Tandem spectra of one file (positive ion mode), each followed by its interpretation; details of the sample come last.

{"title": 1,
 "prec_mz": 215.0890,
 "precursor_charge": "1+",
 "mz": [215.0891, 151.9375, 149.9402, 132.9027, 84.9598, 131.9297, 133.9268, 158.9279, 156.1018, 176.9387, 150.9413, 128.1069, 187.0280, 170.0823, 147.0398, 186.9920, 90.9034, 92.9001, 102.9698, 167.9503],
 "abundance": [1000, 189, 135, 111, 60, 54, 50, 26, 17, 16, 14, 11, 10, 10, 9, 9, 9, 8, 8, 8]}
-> Best ion formula, uncertain: C8H16NaO5+. This ion alone may not settle the call. RT = 41 s

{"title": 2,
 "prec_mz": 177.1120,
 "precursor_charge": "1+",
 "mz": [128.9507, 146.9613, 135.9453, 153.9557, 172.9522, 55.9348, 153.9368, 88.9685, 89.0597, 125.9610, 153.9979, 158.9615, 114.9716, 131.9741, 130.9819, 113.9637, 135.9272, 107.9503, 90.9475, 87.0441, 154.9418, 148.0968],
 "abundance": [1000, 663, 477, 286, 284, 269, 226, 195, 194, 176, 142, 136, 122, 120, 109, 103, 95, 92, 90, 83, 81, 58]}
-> Likely inorganic or metal-containing ion. RT = 30 s

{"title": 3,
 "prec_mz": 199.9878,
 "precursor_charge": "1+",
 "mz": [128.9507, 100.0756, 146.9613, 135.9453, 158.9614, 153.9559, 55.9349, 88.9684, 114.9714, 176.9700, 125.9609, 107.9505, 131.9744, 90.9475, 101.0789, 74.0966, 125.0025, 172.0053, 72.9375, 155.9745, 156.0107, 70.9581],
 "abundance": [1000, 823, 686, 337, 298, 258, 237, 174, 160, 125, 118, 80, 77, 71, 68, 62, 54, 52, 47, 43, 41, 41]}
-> Likely inorganic or metal-containing ion. RT = 34 s

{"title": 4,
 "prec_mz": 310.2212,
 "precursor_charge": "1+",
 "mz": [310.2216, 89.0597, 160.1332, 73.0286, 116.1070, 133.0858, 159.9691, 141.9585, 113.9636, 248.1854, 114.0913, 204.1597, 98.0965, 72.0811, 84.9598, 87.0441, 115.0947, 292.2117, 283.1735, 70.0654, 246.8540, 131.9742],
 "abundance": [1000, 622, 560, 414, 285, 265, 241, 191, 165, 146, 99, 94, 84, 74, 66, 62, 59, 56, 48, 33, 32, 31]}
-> Candidate ion formulas, none certain: C14H32NO6+ (score 0.80, explains 71%). Under C14H32NO6+: peaks explained: 292.2117 C14H30NO5+, 248.1854 C12H26NO4+, 204.1597 C10H22NO3+, 160.1332 C8H18NO2+, 116.1070 C6H14NO+, 114.0913 C6H12NO+, 98.0965 C6H12N+, 89.0597 C4H9O2+, 87.0441 C4H7O2+, 73.0286 C3H5O2+, 72.0811 C4H10N+, 70.0654 C4H8N+. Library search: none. RT = 33 s

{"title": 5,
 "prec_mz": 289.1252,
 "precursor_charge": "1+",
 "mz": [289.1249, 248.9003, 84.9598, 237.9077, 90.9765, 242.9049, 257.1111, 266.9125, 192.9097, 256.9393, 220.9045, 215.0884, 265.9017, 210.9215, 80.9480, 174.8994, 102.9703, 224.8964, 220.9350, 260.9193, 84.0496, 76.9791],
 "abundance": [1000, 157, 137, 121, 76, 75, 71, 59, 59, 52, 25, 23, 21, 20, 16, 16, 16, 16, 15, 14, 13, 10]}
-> Composition C11H22NaO7+; not identified further. This ion alone may not settle the call. RT = 32 s

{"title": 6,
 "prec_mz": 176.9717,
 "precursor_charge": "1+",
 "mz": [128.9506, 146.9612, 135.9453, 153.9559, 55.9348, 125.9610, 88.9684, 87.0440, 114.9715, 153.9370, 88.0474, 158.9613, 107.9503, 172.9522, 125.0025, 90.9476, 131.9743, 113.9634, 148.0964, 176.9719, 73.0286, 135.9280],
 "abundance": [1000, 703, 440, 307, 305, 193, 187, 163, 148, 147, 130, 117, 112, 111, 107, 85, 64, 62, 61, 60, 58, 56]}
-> Likely inorganic or metal-containing ion. RT = 39 s

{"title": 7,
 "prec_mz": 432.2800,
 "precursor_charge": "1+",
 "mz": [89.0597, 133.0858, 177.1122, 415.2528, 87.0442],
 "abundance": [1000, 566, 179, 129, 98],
 "assignment": ["C4H9O2+ (*CCOCCO)", "", "C8H17O4+ (*CCOCCOCCOCCO)", "C18H39O10+", "C4H7O2+"]}
-> Likely Nonaethylene glycol, OCCOCCOCCOCCOCCOCCOCCOCCOCCO (C18H38O10, [M+NH4]+). Class: Organooxygen compounds. RT = 34 s.
Candidates for C18H38O10 [M+NH4]+, with the chance of each: 87% Nonaethylene glycol, OCCOCCOCCOCCOCCOCCOCCOCCOCCO | 13% not listed

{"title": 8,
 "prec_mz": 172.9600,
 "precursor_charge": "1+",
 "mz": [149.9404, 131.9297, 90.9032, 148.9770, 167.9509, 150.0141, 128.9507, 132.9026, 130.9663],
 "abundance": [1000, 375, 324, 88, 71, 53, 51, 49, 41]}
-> Likely inorganic or metal-containing ion. RT = 31 s

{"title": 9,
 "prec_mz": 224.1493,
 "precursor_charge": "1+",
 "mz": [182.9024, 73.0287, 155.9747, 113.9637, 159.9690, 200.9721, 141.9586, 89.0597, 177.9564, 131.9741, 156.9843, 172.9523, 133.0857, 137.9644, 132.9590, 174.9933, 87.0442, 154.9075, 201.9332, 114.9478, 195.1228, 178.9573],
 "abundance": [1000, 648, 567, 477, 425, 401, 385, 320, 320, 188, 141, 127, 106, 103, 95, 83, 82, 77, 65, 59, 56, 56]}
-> Ion C9H22NO5+, likely [M+NH4]+ of C9H18O5; structure open. Much of the strong signal is not assigned to this ion. RT = 37 s

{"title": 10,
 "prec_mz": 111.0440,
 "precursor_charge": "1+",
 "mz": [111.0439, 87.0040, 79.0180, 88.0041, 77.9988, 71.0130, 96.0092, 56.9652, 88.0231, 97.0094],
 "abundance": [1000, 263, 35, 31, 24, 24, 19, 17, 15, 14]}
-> Composition C6H7O2+; not identified further. This scan alone may not settle the call. RT = 34 s

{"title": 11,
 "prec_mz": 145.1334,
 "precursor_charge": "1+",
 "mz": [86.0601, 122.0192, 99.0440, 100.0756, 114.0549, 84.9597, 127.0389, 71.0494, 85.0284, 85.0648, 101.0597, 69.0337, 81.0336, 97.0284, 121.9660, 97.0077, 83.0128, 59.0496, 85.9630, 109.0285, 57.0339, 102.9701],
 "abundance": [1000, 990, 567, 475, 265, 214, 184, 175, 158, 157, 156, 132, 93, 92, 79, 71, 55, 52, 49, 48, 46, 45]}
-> Ion C7H17N2O+, likely [M+H]+ of C7H16N2O; structure open. Much of the strong signal is not assigned to this ion. RT = 33 s

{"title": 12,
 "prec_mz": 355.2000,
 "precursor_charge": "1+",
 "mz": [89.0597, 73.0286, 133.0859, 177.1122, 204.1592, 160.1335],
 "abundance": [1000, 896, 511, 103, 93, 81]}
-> Small ions: 160.1335 C8H18NO2+, 89.0597 C4H9O2+, 73.0286 C3H5O2+. Possible markers: 89.0597 (polyethylene glycol unit). Formula: undetermined. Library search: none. RT = 40 s

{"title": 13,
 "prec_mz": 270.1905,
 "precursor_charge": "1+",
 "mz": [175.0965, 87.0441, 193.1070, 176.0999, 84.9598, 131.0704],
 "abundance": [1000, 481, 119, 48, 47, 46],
 "assignment": ["C8H15O4+", "C4H7O2+", "C8H17O5+", "", "", "C6H11O3+"]}
-> Best ion formula, uncertain: C11H28NO6+. RT = 35 s

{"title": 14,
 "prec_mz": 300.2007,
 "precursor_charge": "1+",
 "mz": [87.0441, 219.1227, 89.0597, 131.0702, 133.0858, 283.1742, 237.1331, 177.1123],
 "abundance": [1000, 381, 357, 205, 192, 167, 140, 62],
 "assignment": ["C4H7O2+", "C10H19O5+", "C4H9O2+ (*CCOCCO)", "C6H11O3+", "", "C12H27O7+", "C10H21O6+ (*OCCOCCOCCOCCOCCO)", ""]}
-> Likely Hexaethylene glycol, OCCOCCOCCOCCOCCOCCO (C12H26O7, [M+NH4]+). Class: Organooxygen compounds. RT = 38 s.
Candidates for C12H26O7 [M+NH4]+, with the chance of each: 81% Hexaethylene glycol, OCCOCCOCCOCCOCCOCCO | 19% not listed

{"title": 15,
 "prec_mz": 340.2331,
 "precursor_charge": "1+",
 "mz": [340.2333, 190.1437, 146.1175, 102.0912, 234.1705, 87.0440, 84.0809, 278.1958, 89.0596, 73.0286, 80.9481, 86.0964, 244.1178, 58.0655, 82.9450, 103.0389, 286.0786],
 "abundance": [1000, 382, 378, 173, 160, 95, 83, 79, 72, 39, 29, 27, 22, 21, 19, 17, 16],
 "assignment": ["C15H34NO7+ (precursor)", "C9H20NO3+", "C7H16NO2+", "C5H12NO+", "C11H24NO4+", "C4H7O2+", "C5H10N+", "C13H28NO5+", "C4H9O2+", "C3H5O2+", "", "C5H12N+", "", "C3H8N+", "", "C4H7O3+", ""]}
-> Best ion formula, uncertain: C15H34NO7+. RT = 37 s

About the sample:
Source given for the study: environmental samples
Instrument: Q Exactive
Preparation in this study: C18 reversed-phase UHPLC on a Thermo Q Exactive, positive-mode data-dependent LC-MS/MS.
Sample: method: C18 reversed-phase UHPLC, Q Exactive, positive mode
Dataset: EMP 500 Metabolomics
Tags: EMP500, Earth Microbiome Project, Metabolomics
